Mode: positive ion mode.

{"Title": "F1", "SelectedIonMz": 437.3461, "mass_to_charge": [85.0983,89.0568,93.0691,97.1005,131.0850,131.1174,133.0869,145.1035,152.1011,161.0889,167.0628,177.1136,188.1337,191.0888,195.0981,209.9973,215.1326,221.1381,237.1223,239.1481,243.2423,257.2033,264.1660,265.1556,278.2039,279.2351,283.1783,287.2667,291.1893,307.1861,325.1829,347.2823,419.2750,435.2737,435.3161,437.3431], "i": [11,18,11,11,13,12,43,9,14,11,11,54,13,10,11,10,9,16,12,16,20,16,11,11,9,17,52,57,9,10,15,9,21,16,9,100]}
Best ion formula, uncertain: C23H49O7+. Much of the strong signal is not assigned to this ion. tR 5.8 min.

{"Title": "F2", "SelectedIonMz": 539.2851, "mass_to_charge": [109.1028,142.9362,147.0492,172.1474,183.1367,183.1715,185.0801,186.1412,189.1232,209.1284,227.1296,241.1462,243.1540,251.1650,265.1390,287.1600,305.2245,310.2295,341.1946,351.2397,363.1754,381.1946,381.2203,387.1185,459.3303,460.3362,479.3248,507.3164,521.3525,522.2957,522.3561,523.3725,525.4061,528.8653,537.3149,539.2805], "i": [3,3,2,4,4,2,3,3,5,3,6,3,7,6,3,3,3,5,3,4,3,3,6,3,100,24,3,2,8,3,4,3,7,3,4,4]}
Likely formula C23H48O10S ([M+Na]+, ion C23H48NaO10S+). Likely class: Organic sulfuric acids and derivatives. Another ion of the same compound would help confirm this. tR 5.8 min.
Peaks:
  m/z 539.2805 precursor
  m/z 459.3303 C23H48NaO7+ loss of SO3
  m/z 243.1540 C11H24NaO4+
  m/z 183.1367 C11H19O2+

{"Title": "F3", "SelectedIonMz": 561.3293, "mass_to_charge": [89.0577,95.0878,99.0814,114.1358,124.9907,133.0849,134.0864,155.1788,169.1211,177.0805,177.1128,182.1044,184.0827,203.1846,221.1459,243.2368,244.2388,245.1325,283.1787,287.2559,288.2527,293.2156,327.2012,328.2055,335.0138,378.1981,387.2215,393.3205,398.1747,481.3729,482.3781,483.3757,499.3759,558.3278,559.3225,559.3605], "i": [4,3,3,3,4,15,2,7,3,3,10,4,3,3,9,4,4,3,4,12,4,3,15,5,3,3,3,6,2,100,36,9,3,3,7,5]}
Likely CCCCCCCCCCCOCCOCCOCCOCCOCCOCCOCCOS(=O)(=O)O or a close isomer (C25H52O11S, [M+H]+). tR 5.8 min.
Ranked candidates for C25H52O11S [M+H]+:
  CCCCCCCCCCCOCCOCCOCCOCCOCCOCCOCCOS(=O)(=O)O 71%
  none of these 29%
Peaks:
  m/z 481.3729 C25H53O8+ loss of SO3
  m/z 393.3205 C21H45O6+
  m/z 327.2012 C14H31O8+
  m/z 287.2559 C17H35O3+
  m/z 177.1128 C8H17O4+
  m/z 155.1788 C11H23+
  m/z 133.0849 C6H13O3+

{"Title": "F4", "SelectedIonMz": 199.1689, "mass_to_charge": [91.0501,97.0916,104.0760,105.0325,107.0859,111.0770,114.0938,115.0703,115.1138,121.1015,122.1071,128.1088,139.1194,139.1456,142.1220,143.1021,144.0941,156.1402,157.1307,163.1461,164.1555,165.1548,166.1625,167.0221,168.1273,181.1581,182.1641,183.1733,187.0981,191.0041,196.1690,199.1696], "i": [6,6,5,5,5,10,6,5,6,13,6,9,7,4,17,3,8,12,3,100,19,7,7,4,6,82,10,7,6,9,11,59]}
The ion is C12H23O2+. tR 5.8 min.

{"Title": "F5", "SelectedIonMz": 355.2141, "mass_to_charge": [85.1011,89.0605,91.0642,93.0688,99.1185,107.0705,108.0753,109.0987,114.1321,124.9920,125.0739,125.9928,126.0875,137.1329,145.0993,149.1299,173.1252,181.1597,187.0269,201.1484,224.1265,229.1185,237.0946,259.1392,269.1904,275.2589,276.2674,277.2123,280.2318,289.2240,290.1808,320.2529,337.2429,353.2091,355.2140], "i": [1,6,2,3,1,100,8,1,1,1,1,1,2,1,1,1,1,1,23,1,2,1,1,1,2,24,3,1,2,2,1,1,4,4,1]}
Likely 2-(2-dodecoxyethoxy)ethyl hydrogen sulfate, CCCCCCCCCCCCOCCOCCOS(=O)(=O)O or a close isomer (C16H34O6S, [M+H]+). tR 5.8 min.
Ranked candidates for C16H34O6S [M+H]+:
  2-(2-dodecoxyethoxy)ethyl hydrogen sulfate, CCCCCCCCCCCCOCCOCCOS(=O)(=O)O 74%
  none of these 26%
Peaks:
  m/z 275.2589 C16H35O3+ loss of SO3
  m/z 187.0269 C4H11O6S+
  m/z 107.0705 C4H11O3+
  m/z 89.0605 C4H9O2+

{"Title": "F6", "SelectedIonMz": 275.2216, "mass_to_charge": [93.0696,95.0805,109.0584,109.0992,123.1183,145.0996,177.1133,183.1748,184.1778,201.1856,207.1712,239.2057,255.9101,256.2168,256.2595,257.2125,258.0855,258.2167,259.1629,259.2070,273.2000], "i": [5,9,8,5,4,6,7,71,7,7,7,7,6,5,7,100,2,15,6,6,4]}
Lipid MG 12:0 (C15H30O4, [M+H]+); chains and positions are not fixed. This scan alone may not settle the call. tR 5.8 min.
Peaks:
  m/z 257.2125 C15H29O3+ loss of H2O
  m/z 201.1856 C12H25O2+ loss of C3H6O2
  m/z 183.1748 C12H23O+ loss of C3H8O3
  m/z 145.0996 C11H13+
  m/z 93.0696 C7H9+

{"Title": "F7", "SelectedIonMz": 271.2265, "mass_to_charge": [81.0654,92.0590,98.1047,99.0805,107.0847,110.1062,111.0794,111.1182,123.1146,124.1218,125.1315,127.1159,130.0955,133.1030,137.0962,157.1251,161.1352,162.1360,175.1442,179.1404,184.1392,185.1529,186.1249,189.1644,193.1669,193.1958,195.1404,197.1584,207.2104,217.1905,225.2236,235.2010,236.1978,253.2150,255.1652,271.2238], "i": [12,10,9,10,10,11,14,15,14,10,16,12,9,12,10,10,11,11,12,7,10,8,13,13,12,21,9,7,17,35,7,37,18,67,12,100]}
The ion is C16H31O3+. tR 5.9 min.

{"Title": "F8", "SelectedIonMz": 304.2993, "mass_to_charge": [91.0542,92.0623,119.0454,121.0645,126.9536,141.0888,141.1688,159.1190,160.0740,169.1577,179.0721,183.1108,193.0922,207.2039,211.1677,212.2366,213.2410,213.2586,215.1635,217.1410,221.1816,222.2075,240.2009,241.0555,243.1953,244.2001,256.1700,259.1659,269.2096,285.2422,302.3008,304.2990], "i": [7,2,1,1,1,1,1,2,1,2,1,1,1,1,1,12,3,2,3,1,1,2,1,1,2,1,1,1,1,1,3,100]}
The ion is C21H38N+. tR 5.9 min.

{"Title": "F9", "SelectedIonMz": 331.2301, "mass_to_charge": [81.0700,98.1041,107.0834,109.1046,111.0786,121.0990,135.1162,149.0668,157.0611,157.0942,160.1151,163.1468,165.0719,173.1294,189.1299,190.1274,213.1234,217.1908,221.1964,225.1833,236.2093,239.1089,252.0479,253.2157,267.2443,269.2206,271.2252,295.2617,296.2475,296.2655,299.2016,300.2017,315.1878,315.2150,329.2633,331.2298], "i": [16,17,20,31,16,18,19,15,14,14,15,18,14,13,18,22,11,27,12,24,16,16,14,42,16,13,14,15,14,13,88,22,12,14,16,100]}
Best ion formula, uncertain: C18H35O3S+. This scan alone may not settle the call. Much of the strong signal is not assigned to this ion. tR 5.9 min.

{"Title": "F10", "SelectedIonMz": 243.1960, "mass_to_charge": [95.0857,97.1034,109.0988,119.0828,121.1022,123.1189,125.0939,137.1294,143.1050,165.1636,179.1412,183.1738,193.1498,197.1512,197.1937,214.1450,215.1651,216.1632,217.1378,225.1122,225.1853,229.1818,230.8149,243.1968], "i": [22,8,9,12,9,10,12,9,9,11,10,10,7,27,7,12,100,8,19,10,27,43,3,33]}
Likely formula C14H26O3 ([M+H]+, ion C14H27O3+). tR 5.9 min.
Ranked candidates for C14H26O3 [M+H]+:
  ethyl 11-oxododecanoate, CCOC(=O)CCCCCCCCCC(C)=O (in silico) 10%
  ethyl 8-oxododecanoate, CCCCC(=O)CCCCCCC(=O)OCC 8%
  ethyl 3-oxododecanoate, CCCCCCCCCC(=O)CC(=O)OCC 6%
  ethyl 7-oxododecanoate, CCCCCC(=O)CCCCCC(=O)OCC 5%
  none of these 71%
Peaks:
  m/z 243.1968 precursor
  m/z 225.1853 C14H25O2+ loss of H2O
  m/z 215.1651 C12H23O3+ loss of C2H4
  m/z 183.1738 C12H23O+ loss of C2H4O2
  m/z 179.1412 C12H19O+ loss of C2H8O2
  m/z 165.1636 C12H21+ loss of C2H6O3
  m/z 143.1050 C8H15O2+
  m/z 121.1022 C9H13+
  m/z 95.0857 C7H11+

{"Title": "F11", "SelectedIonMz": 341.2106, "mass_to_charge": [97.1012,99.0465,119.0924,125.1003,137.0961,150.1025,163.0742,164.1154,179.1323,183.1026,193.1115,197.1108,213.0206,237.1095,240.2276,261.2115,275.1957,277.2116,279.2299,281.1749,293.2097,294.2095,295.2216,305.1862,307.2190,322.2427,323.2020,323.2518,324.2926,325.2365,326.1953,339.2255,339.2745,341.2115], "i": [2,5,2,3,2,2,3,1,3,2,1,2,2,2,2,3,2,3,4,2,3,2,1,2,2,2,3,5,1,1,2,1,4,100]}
Best ion formula, uncertain: C22H29O3+. tR 5.9 min.

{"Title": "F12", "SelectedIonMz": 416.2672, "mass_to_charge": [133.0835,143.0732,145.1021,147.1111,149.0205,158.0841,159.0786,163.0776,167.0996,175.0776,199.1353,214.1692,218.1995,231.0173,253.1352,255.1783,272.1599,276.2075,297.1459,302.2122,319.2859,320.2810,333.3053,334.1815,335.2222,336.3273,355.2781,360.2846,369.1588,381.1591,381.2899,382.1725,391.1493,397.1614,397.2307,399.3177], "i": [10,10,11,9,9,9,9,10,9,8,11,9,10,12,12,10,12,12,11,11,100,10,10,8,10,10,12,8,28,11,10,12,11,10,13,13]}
The ion is C18H42NO7S+. This scan alone may not settle the call. tR 5.9 min.

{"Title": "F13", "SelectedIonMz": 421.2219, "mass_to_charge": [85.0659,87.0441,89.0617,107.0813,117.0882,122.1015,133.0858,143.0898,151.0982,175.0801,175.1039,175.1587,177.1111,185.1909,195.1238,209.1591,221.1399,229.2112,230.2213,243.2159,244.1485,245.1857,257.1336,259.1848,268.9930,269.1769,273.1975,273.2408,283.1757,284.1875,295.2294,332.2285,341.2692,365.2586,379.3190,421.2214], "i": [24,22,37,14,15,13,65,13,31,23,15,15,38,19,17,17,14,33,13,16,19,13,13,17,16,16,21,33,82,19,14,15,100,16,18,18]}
Best ion formula, uncertain: C18H38NaO7S+. This scan alone may not settle the call. tR 5.9 min.

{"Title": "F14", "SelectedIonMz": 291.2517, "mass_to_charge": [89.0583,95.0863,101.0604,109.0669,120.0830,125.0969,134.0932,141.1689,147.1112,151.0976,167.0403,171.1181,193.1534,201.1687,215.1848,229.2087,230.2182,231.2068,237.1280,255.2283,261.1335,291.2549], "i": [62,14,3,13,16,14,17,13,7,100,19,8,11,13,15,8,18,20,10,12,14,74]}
The ion is C16H35O4+. This scan alone may not settle the call. tR 5.9 min.

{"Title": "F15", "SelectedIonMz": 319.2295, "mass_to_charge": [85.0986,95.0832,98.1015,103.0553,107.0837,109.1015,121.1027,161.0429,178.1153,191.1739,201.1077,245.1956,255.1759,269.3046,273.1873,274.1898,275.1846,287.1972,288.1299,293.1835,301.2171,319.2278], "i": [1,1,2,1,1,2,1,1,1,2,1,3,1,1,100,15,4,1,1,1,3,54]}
Losses from the precursor: C2H6O to 273.1873. Ranked ion formulas (unconfirmed): C17H35O3S+, score 0.58. The first would be C17H34O3S as [M+H]+. tR 5.9 min.

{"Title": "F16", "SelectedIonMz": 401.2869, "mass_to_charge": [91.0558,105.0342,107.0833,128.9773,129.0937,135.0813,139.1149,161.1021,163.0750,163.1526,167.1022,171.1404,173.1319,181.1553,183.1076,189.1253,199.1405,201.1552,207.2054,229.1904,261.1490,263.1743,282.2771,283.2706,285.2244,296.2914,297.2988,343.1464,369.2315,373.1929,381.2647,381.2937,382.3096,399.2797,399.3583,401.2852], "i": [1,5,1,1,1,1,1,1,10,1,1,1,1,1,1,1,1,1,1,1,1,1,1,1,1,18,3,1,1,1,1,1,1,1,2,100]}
Best ion formula, uncertain: C20H42NaO6+. Another ion of the same compound would help confirm this. tR 6.0 min.

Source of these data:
Species: Homo sapiens
MS platform: maXis
Study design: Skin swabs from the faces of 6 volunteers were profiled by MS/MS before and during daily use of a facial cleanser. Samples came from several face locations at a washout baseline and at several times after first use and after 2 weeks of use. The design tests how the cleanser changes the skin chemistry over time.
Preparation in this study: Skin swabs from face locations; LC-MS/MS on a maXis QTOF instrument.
Material: facial skin swab
Time: day 1, 8 hours after first use
Treatment: Colgate facial cleanser
Study: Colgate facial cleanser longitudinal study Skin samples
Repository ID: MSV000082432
